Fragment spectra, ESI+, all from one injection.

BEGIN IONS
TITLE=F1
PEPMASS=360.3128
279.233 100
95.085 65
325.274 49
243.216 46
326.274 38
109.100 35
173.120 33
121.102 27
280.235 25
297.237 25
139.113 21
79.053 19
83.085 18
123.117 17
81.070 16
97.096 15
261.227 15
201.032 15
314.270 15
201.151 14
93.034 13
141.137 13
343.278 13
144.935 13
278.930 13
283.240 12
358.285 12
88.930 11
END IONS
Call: Ion C20H42NO4+, likely [M+NH4]+ of C20H38O4; structure open. A better scan would help confirm this. RT = 473 s.
Annotated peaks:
- 79.053 = C6H7+
- 81.070 = C6H9+
- 83.085 = C6H11+
- 93.034 = C6H5O+
- 95.085 = C7H11+
- 109.100 = C8H13+
- 121.102 = C9H13+
- 123.117 = C9H15+
- 279.233 = C18H31O2+ (C2H11NO2 lost)
- 314.270 = C18H36NO3+ (C2H6O lost)
- 325.274 = C20H37O3+ (H2O + NH3 lost)

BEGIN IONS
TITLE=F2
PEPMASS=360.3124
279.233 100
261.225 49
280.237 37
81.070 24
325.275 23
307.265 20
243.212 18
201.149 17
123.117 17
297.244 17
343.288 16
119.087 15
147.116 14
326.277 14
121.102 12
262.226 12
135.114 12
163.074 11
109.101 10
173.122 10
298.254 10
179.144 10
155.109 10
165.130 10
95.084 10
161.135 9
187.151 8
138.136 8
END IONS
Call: Ion C20H42NO4+, likely [M+NH4]+ of C20H38O4; structure open. RT = 474 s.
Annotated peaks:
- 81.070 = C6H9+
- 95.084 = C7H11+
- 109.101 = C8H13+
- 121.102 = C9H13+
- 123.117 = C9H15+
- 147.116 = C11H15+
- 179.144 = C12H19O+
- 201.149 = C11H21O3+
- 243.212 = C18H27+
- 279.233 = C18H31O2+ (C2H11NO2 lost)
- 297.244 = C18H33O3+ (C2H9NO lost)
- 307.265 = C20H35O2+ (2 H2O + NH3 lost)
- 325.275 = C20H37O3+ (H2O + NH3 lost)

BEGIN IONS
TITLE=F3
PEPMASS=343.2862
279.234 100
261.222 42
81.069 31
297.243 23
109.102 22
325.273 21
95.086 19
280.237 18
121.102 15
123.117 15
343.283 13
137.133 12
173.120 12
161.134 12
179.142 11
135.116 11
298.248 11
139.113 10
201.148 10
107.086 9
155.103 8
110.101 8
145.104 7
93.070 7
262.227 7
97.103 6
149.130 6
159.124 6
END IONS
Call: Ion C20H39O4+, likely [M+H]+ of C20H38O4; structure open. Likely class: Fatty Acyls. RT = 475 s.
Annotated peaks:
- 81.069 = C6H9+
- 93.070 = C7H9+
- 95.086 = C7H11+
- 97.103 = C7H13+
- 107.086 = C8H11+
- 109.102 = C8H13+
- 121.102 = C9H13+
- 123.117 = C9H15+
- 135.116 = C10H15+
- 137.133 = C10H17+
- 161.134 = C12H17+
- 179.142 = C12H19O+
- 201.148 = C11H21O3+
- 261.222 = C18H29O+ (C2H10O3 lost)
- 279.234 = C18H31O2+ (C2H8O2 lost)
- 297.243 = C18H33O3+ (C2H6O lost)
- 325.273 = C20H37O3+ (H2O lost)
- 343.283 = C20H39O4+ precursor

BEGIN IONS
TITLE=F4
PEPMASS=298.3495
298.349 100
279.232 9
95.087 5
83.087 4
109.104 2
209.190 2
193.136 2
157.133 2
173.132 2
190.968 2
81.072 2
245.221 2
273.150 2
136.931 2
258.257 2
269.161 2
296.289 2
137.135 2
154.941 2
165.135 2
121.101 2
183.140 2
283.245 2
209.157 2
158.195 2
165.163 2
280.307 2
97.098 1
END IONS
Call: Small ions: 95.087 C7H11+, 83.087 C6H11+. Formula: undetermined. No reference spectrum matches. RT = 475 s

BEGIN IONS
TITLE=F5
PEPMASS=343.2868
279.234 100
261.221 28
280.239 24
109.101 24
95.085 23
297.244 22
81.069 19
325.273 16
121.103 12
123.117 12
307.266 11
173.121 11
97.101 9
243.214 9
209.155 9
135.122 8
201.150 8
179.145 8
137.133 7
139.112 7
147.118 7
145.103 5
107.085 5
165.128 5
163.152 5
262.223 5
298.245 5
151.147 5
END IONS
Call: Ion C20H39O4+, likely [M+H]+ of C20H38O4; structure open. RT = 476 s.
Annotated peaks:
- 81.069 = C6H9+
- 95.085 = C7H11+
- 97.101 = C7H13+
- 107.085 = C8H11+
- 109.101 = C8H13+
- 121.103 = C9H13+
- 123.117 = C9H15+
- 137.133 = C10H17+
- 139.112 = C9H15O+
- 147.118 = C11H15+
- 151.147 = C11H19+
- 165.128 = C11H17O+
- 179.145 = C12H19O+
- 201.150 = C11H21O3+
- 261.221 = C18H29O+ (C2H10O3 lost)
- 279.234 = C18H31O2+ (C2H8O2 lost)
- 297.244 = C18H33O3+ (C2H6O lost)
- 325.273 = C20H37O3+ (H2O lost)

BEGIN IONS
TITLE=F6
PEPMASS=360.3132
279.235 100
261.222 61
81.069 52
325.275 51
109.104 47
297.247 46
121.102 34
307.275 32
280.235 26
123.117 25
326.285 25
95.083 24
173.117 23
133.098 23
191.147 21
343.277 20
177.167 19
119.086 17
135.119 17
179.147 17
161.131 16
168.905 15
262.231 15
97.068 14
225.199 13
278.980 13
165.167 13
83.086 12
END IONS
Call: Composition C20H42NO4+; not identified further. A better scan would help confirm this. Much of the strong signal is not assigned to this ion. RT = 476 s

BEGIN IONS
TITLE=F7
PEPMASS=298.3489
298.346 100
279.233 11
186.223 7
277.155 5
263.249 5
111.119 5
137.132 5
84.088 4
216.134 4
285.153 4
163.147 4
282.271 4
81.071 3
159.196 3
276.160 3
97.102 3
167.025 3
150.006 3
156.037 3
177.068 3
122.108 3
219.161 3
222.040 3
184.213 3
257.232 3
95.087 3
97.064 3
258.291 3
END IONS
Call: Small ions: 97.102 C7H13+, 95.087 C7H11+, 81.071 C6H9+. Formula: undetermined. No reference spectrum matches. RT = 477 s

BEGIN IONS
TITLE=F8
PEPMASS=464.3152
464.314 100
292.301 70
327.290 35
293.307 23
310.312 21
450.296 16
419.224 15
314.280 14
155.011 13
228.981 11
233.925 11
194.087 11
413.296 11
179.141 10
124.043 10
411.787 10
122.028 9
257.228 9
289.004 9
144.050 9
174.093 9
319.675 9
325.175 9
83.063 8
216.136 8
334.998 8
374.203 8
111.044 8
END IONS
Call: Tentatively the lipid LPE O-18:2 (C23H46NO6P, [M+H]+). A better scan would help confirm this. RT = 478 s.
Annotated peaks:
- 111.044 = C6H7O2+
- 179.141 = C12H19O+
- 292.301 = C20H38N+
- 310.312 = C20H40NO+
- 325.175 = C14H30O6P+
- 327.290 = C20H39O3+
- 450.296 = C22H45NO6P+ (CH2 lost)
- 464.314 = C23H47NO6P+ precursor

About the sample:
Organism: Mus musculus
MS platform: maXis
Preparation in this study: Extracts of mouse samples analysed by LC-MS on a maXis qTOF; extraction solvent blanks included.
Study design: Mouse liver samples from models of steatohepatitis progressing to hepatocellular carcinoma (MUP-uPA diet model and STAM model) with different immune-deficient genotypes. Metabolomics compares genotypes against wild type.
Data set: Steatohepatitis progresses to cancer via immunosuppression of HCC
Keywords: HCC, NAFLD, NASH
MassIVE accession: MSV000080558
